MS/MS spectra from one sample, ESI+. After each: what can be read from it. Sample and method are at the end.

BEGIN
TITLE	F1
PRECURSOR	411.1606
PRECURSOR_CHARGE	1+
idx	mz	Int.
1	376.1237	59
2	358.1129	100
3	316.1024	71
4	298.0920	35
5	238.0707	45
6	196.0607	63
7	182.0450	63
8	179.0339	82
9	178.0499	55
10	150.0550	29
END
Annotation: [M+NH4]+ of C15H23NO11; a weak lead is CC(=O)NC1C(O)CC(O)(C(=O)O)OC1C(OC(C)=O)C(O)COC(C)=O or something close to it. (p = 0.51). tR 57 s.
Annotated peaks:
- m/z 150.0550 C8H8NO2+
- m/z 178.0499 C9H8NO3+
- m/z 179.0339 C9H7O4+
- m/z 182.0450 C8H8NO4+
- m/z 196.0607 C9H10NO4+
- m/z 298.0920 C13H16NO7+ (C2H11NO4 lost)
- m/z 316.1024 C13H18NO8+ (C2H9NO3 lost)
- m/z 358.1129 C15H20NO9+ (2 H2O + NH3 lost)
- m/z 376.1237 C15H22NO10+ (H2O + NH3 lost)
Candidates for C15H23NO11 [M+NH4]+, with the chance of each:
- CC(=O)NC1C(O)CC(O)(C(=O)O)OC1C(OC(C)=O)C(O)COC(C)=O (19%)
- CC(=O)NC1C(O)CC(O)(C(=O)O)OC1C(O)C(COC(C)=O)OC(C)=O (7%)
- CC(=O)NC(C(O)CC(=O)C(=O)O)C(O)C(OC(C)=O)C(O)COC(C)=O (6%)
- something else (68%)

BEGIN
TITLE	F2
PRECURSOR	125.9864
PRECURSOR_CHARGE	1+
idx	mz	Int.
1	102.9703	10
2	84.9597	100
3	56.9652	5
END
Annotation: Reads as calcium adduct ion (CaC3H4NO2+). (p = 0.65). tR 51 s.

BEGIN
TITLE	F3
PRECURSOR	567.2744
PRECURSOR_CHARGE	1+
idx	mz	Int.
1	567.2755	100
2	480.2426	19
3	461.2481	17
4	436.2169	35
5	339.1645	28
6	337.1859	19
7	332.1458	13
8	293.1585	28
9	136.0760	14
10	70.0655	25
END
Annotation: C23H40N6NaO9+; most likely C23H40N6O9 as [M+Na]+. No structure assigned. Another ion of the same compound would help confirm this. (p = 0.81). tR 42 s.
Annotated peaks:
- m/z 70.0655 C4H8N+
- m/z 136.0760 C8H10NO+
- m/z 293.1585 C12H22N4NaO3+
- m/z 332.1458 C13H22N3O7+
- m/z 337.1859 C15H29O8+
- m/z 436.2169 C18H31N5NaO6+ (C5H9NO3 lost)
- m/z 480.2426 C20H35N5NaO7+ (C3H5NO2 lost)
- m/z 567.2755 precursor

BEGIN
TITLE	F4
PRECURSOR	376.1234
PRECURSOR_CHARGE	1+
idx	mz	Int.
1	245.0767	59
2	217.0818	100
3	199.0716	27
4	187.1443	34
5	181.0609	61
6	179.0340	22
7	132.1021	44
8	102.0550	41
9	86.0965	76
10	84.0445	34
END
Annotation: Ion formula probably C15H22NO10+. Another ion of the same compound would help confirm this. (p = 0.67). tR 58 s.
Annotated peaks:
- m/z 84.0445 C4H6NO+
- m/z 86.0965 C5H12N+
- m/z 102.0550 C4H8NO2+
- m/z 132.1021 C6H14NO2+
- m/z 179.0340 C9H7O4+ (C6H15NO6 lost)

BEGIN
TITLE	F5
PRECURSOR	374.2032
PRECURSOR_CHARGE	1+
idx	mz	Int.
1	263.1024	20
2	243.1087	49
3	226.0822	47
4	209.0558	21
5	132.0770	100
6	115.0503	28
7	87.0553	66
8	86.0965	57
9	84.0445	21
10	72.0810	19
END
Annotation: [M+H]+ of C15H27N5O6; a weak lead is Asn-Gln-Ile, CCC(C)C(NC(=O)C(CCC(N)=O)NC(=O)C(N)CC(N)=O)C(=O)O or something close to it. (p = 0.51). tR 52 s.
Annotated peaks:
- m/z 72.0810 C4H10N+
- m/z 84.0445 C4H6NO+
- m/z 86.0965 C5H12N+
- m/z 87.0553 C3H7N2O+
- m/z 115.0503 C4H7N2O2+
- m/z 132.0770 C4H10N3O2+
- m/z 226.0822 C9H12N3O4+ (C6H16N2O2 lost)
- m/z 243.1087 C9H15N4O4+ (C6H13NO2 lost)
- m/z 263.1024 C13H15N2O4+ (C2H13N3O2 lost)
Candidates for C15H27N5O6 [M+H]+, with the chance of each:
- Asn-Gln-Ile, CCC(C)C(NC(=O)C(CCC(N)=O)NC(=O)C(N)CC(N)=O)C(=O)O (20%)
- Asn-Gln-Leu, CC(C)CC(NC(=O)C(CCC(N)=O)NC(=O)C(N)CC(N)=O)C(=O)O (11%)
- something else (69%)

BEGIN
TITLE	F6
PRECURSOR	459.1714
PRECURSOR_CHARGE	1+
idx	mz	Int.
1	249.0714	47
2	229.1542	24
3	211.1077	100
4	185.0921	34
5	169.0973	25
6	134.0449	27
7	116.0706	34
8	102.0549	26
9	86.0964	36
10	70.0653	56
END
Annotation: By mass alone: 169.0973 C8H13N2O2+, 116.0706 C5H10NO2+, 102.0549 C4H8NO2+, 86.0964 C5H12N+, 70.0653 C4H8N+. Commonly read as 86.0964 (leucine or isoleucine immonium), 70.0653 (proline immonium), though other structures fit. Ranked ion formulas (unconfirmed): C18H27N4O10+, score 0.09. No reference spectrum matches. tR 68 s.

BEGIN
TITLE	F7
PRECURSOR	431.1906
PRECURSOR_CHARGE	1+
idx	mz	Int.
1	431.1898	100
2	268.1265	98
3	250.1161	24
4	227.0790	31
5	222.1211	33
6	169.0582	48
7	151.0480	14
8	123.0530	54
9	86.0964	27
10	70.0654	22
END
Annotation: [M+Na]+ of C19H28N4O6; a weak lead is Gln-Val-Tyr, CC(C)C(NC(=O)C(N)CCC(N)=O)C(=O)NC(Cc1ccc(O)cc1)C(=O)O or something close to it. Another ion of the same compound would help confirm this. (p = 0.66). tR 68 s.
Annotated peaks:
- m/z 70.0654 C4H8N+
- m/z 86.0964 C5H12N+
- m/z 123.0530 C4H8N2NaO+
- m/z 151.0480 C5H8N2NaO2+
- m/z 169.0582 C5H10N2NaO3+
- m/z 222.1211 C9H17N3NaO2+
- m/z 227.0790 C11H12N2NaO2+
- m/z 250.1161 C10H17N3NaO3+ (C9H11NO3 lost)
- m/z 268.1265 C10H19N3NaO4+ (C9H9NO2 lost)
- m/z 431.1898 precursor

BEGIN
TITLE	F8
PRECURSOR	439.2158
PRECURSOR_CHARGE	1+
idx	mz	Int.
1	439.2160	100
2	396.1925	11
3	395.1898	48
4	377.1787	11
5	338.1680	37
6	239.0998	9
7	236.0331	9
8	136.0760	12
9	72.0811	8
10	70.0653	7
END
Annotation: Ion formula probably C18H32N4NaO7+. This scan alone may not settle the call. (p = 0.79). tR 70 s.
Annotated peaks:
- m/z 70.0653 C4H8N+
- m/z 72.0811 C4H10N+
- m/z 136.0760 C8H10NO+
- m/z 239.0998 C9H16N2NaO4+
- m/z 338.1680 C14H25N3NaO5+ (C4H7NO2 lost)
- m/z 377.1787 C16H26N4NaO5+ (C2H6O2 lost)
- m/z 395.1898 C16H28N4NaO6+ (C2H4O lost)
- m/z 439.2160 precursor

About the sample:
Organism or sample type: Homo sapiens
MS platform: Q Exactive
Study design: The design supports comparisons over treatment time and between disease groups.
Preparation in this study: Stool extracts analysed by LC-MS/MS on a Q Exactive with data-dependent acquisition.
Sample: time: week 0; material: feces; clinical group: inflammatory bowel disease
Dataset: Untargeted Metabolomics Samples UCSD
Accession: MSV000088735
